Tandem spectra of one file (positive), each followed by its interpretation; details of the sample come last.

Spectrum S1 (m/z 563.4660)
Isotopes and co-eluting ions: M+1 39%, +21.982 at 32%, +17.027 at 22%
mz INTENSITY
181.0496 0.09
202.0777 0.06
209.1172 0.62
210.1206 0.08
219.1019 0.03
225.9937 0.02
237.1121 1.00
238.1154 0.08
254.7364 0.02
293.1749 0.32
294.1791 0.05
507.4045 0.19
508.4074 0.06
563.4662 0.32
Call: Ion formula probably C35H63O5+. Eluted at 24.2 min. CE 25.
Assigned peaks: 181.0496 C9H9O4+ | 209.1172 C12H17O3+ | 237.1121 C13H17O4+ | 293.1749 C17H25O4+ | 507.4045 C31H55O5+ loss of C4H8 | 563.4662 precursor

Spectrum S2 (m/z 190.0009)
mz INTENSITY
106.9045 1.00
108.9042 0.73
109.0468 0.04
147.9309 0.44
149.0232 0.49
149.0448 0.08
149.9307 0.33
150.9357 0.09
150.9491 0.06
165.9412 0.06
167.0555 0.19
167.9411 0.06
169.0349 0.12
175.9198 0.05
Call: Reads as inorganic or metal-containing ion. Eluted at 24.9 min. CE 25.

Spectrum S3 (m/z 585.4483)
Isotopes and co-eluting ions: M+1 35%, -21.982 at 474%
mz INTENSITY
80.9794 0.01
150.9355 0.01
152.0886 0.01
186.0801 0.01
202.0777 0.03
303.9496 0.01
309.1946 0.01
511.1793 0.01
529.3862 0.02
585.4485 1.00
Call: Ion formula C35H62NaO5+; adduct and structure open. This ion alone may not settle the call. Eluted at 27.5 min. CE 25.

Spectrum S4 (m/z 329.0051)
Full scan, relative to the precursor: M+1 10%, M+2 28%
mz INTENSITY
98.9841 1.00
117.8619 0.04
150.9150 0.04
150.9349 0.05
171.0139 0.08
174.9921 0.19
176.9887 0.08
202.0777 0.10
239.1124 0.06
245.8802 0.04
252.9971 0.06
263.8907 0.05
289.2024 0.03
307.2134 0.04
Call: Candidate ion formulas, none certain: C12H10O9P+ 0.45. Eluted at 20.5 min. CE 25.

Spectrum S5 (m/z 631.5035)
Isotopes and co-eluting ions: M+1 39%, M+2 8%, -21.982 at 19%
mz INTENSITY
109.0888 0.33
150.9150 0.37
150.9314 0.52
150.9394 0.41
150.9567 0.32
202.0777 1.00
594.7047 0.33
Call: Reads as inorganic or metal-containing ion. Eluted at 27.8 min. CE 25.

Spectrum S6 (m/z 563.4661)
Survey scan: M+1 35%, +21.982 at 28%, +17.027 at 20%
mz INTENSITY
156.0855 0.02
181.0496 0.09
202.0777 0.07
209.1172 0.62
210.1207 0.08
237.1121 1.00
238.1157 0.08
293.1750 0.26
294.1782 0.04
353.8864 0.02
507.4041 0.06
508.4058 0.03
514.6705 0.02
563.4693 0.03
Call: Ion formula probably C35H63O5+. Eluted at 24.8 min. CE 25.
Assigned peaks: 181.0496 C9H9O4+ | 209.1172 C12H17O3+ | 237.1121 C13H17O4+ | 293.1750 C17H25O4+ | 507.4041 C31H55O5+ loss of C4H8 | 563.4693 precursor

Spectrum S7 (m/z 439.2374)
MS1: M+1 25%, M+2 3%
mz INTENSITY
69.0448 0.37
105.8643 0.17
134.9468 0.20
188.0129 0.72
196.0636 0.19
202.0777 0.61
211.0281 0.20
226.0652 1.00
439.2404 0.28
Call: Candidate ion formulas, none certain: C29H31N2O2+ 0.72; C21H35N4O4S+ 0.13. The first would be C29H30N2O2 as [M+H]+. By mass alone: 69.0448 C3H5N2+. Eluted at 21.3 min. CE 25.

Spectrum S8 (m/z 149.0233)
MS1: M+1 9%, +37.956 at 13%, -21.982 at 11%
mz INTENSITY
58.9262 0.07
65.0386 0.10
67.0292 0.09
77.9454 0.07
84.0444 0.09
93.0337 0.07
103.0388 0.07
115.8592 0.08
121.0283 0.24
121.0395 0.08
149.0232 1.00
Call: Ion formula C8H5O3+; adduct and structure open. Eluted at 18.7 min. CE 25.

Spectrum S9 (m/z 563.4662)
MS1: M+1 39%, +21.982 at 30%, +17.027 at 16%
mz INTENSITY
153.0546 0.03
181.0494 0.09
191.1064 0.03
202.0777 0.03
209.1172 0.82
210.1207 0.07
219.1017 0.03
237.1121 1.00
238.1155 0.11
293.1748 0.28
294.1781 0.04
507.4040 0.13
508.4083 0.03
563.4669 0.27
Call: Ion formula probably C35H63O5+. Eluted at 26.8 min. CE 25.
Assigned peaks: 181.0494 C9H9O4+ | 209.1172 C12H17O3+ | 237.1121 C13H17O4+ | 293.1748 C17H25O4+ | 507.4040 C31H55O5+ loss of C4H8 | 563.4669 precursor

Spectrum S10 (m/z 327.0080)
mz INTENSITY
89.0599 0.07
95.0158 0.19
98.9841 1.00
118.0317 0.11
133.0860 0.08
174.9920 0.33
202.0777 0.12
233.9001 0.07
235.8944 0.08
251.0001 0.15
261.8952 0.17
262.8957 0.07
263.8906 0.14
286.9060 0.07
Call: C9H19Cl3O4P+; most likely C9H18Cl3O4P as [M+H]+. No structure assigned. Likely class: Organic phosphoric acids and derivatives. The spectrum may be mixed. Eluted at 22.3 min. CE 25.

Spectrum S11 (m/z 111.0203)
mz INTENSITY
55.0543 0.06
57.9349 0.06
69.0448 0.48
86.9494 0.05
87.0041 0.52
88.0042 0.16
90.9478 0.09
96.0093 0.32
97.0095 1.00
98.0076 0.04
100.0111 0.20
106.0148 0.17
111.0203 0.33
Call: Unknown. Eluted at 22.3 min. CE 25.

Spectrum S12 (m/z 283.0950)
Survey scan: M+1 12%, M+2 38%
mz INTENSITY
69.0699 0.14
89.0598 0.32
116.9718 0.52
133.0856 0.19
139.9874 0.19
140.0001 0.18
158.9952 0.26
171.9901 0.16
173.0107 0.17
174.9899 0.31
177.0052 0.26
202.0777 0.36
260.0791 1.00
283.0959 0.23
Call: Reads as nickel adduct ion (NiC12H21N2O2+). Eluted at 18.4 min. CE 25.

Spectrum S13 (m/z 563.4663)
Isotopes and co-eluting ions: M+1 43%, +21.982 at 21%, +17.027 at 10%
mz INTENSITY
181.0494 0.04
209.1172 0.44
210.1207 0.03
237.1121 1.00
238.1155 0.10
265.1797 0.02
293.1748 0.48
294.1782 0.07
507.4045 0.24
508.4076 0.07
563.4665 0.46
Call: Ion formula probably C35H63O5+. Eluted at 27.5 min. CE 25.
Assigned peaks: 181.0494 C9H9O4+ | 209.1172 C12H17O3+ | 237.1121 C13H17O4+ | 293.1748 C17H25O4+ | 507.4045 C31H55O5+ loss of C4H8 | 563.4665 precursor

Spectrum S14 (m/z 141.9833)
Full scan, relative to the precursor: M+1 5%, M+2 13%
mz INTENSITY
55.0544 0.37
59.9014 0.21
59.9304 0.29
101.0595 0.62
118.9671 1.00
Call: Unassigned. Eluted at 25.0 min. CE 25.

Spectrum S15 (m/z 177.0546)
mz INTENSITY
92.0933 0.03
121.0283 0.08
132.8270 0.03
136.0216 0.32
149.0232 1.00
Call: C10H9O3+; most likely C10H8O3 as [M+H]+. No structure assigned. The spectrum may be mixed. Eluted at 18.7 min. CE 25.
Assigned peaks: 121.0283 C7H5O2+ loss of C3H4O | 149.0232 C8H5O3+ loss of C2H4
Chance of each structure: 2,3-dihydrofuro[2,3-g][1,4]benzodioxine, c1cc2cc3c(cc2o1)OCCO3 as [M+H]+: 0.21 | Monoethyl phthalate, CCOC(=O)c1ccccc1C(=O)O as [M+H-H2O]+: 0.08 | spiro[1,3-benzodioxine-2,1'-cyclopropane]-4-one, O=C1OC2(CC2)Oc2ccccc21 as [M+H]+: 0.05 | something else: 0.66

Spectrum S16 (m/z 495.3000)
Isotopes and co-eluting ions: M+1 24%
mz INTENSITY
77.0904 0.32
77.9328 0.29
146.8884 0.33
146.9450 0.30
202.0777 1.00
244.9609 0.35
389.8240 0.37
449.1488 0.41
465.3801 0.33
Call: Tentatively Cc1ccc(-c2ccc3c(c2)C=C(C(=O)Nc2ccc(C[N+](C)(C)C4CCOCC4)cc2)CCC3)cc1 (C33H39N2O2, [M]+). Much of the strong signal is not assigned to this ion. Eluted at 24.3 min. CE 25.

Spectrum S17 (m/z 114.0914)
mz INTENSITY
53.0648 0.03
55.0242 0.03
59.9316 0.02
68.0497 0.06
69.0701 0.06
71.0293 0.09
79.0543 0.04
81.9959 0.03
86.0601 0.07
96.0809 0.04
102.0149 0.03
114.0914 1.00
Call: Ion formula C6H12NO+; adduct and structure open. The spectrum may be mixed. Eluted at 16.7 min. CE 25.
Assigned peaks: 68.0497 C4H6N+ loss of C2H6O | 69.0701 C5H9+ loss of CH3NO | 79.0543 C6H7+ loss of H2O + NH3 | 86.0601 C4H8NO+ loss of C2H4 | 96.0809 C6H10N+ loss of H2O | 114.0914 precursor
Chance of each structure: Leucine, CC(C)CC(N)C(=O)O as [M+H-H2O]+: 0.30 | Caprolactam, OC1=NCCCCC1 as [M+H]+: 0.05 | something else: 0.65

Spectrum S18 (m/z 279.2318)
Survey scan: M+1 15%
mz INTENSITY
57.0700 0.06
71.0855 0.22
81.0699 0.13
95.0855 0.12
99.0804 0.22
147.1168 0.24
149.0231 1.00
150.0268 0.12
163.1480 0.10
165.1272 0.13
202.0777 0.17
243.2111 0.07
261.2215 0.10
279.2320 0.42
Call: Ion formula C18H31O2+; adduct and structure open. A better scan would help confirm this. Eluted at 24.0 min. CE 25.

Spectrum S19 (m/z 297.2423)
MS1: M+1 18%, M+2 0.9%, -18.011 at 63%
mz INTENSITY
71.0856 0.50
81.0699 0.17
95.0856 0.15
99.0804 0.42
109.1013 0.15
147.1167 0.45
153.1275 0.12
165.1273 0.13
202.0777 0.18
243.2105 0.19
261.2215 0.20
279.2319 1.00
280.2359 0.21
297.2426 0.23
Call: Tentatively the lipid FA 18:2;O (C18H32O3, [M+H]+). Eluted at 23.9 min. CE 25.
Assigned peaks: 71.0856 C5H11+ | 81.0699 C6H9+ | 95.0856 C7H11+ | 99.0804 C6H11O+ | 109.1013 C8H13+ | 147.1167 C11H15+ | 153.1275 C10H17O+ | 165.1273 C11H17O+ | 243.2105 C18H27+ loss of 3 H2O | 261.2215 C18H29O+ loss of 2 H2O | 279.2319 C18H31O2+ loss of H2O | 297.2426 precursor

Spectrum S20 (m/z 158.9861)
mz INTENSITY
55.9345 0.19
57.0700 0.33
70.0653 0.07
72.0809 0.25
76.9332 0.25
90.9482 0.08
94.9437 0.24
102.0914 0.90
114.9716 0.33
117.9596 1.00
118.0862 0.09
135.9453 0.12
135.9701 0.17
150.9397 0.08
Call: Reads as inorganic or metal-containing ion. The spectrum may be mixed. Eluted at 17.8 min. CE 25.

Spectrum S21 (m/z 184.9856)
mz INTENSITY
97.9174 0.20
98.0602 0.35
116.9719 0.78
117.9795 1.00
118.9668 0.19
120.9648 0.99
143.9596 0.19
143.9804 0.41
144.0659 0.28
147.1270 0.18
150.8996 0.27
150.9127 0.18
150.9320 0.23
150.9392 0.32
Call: Reads as inorganic or metal-containing ion. Eluted at 21.4 min. CE 25.

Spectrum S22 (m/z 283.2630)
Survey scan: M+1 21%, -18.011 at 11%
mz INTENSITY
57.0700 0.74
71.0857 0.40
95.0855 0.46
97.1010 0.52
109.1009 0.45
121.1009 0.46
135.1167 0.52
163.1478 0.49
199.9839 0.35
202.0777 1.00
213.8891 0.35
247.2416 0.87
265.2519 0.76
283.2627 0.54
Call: Ion formula C18H35O2+; adduct and structure open. Eluted at 24.5 min. CE 25.
Assigned peaks: 57.0700 C4H9+ | 71.0857 C5H11+ | 95.0855 C7H11+ | 97.1010 C7H13+ | 109.1009 C8H13+ | 121.1009 C9H13+ | 135.1167 C10H15+ | 247.2416 C18H31+ loss of 2 H2O | 265.2519 C18H33O+ loss of H2O | 283.2627 precursor

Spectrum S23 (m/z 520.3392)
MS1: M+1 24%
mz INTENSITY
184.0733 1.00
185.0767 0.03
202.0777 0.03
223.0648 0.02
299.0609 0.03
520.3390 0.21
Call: Likely the lipid LPC 18:2 (C26H50NO7P, [M+H]+). Eluted at 20.7 min. CE 25.
Assigned peaks: 184.0733 C5H15NO4P+ | 520.3390 precursor

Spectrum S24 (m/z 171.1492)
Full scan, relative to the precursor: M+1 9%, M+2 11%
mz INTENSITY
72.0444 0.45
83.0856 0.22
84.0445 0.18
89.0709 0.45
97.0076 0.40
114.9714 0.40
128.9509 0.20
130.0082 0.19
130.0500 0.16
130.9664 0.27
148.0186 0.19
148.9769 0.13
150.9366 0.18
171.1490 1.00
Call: Ion formula probably C9H19N2O+. Eluted at 22.3 min. CE 25.

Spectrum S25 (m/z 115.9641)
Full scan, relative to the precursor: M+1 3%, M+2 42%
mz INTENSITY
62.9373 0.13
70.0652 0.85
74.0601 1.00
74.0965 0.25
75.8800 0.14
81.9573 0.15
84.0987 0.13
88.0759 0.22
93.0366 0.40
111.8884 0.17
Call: No annotation. Eluted at 24.5 min. CE 25.

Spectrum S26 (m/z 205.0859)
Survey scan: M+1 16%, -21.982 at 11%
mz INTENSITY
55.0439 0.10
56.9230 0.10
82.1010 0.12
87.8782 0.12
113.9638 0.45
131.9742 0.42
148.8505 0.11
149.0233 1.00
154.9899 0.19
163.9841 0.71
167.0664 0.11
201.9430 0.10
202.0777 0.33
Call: Ion formula probably C12H13O3+. This spectrum alone may not be enough to confirm it. Much of the strong signal is not assigned to this ion. Eluted at 24.2 min. CE 25.

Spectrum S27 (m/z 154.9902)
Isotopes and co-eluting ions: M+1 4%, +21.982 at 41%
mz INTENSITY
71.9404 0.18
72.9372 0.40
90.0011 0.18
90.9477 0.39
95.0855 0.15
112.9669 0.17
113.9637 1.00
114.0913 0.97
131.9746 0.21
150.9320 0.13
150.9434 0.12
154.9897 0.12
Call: Unknown. Eluted at 23.1 min. CE 25.

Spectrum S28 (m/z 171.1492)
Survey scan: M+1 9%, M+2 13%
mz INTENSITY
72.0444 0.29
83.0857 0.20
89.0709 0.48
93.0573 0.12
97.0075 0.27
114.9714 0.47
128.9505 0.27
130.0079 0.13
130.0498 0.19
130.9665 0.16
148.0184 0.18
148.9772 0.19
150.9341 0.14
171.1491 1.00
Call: Ion formula probably C9H19N2O+. Eluted at 22.7 min. CE 25.

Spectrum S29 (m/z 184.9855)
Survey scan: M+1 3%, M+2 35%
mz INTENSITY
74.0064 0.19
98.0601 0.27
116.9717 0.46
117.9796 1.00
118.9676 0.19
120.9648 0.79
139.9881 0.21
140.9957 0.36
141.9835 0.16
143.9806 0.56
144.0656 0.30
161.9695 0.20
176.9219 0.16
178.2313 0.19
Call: Losses from the precursor: CO2 to 140.9957. Eluted at 24.3 min. CE 25.

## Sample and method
Organism or sample type: Homo sapiens
Acquired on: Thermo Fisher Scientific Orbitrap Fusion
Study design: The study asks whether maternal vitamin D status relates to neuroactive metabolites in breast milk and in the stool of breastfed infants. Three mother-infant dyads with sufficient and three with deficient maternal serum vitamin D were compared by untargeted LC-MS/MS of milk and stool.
Extract: methanol
Clinical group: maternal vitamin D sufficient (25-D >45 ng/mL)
Material: breast milk
This injection: sample source: Maternal Breast Milk MS Ionization; chromatography: Reversed phase; Phenomenex Luna C18 (100 mm x 1 mm, 3-micron, 100 angstrom Pore)
Dataset: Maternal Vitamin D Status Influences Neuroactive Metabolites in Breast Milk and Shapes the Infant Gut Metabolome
